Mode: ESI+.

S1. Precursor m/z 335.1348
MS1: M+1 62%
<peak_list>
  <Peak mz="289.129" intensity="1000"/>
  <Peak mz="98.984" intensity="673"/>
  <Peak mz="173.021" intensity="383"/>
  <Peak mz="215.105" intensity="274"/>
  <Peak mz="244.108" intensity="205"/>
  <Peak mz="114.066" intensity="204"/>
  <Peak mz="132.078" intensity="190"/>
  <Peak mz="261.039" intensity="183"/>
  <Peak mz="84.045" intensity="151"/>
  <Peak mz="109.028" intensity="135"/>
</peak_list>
Neutral losses: CH2O2 to 289.129. By mass alone: 114.066 C4H8N3O+, 109.028 C6H5O2+, 84.045 C4H6NO+. Commonly read as 84.045 (glutamate or glutamine fragment), though other structures fit. Formula: undetermined. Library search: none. RT = 0.7 min Collision energy 32.

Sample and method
Organism or sample type: Homo sapiens
Instrument: Thermo Q Exactive HF-X Orbitrap
Sample metadata: clinical group: low semen quality; material: seminal plasma; birth outcome: Not-live birth; seminal quality: LSQ; chromatography: Reversed phase; Acquity UPLC HSS T3 C18 (100 x 2.1mm, 1.8um)
Study: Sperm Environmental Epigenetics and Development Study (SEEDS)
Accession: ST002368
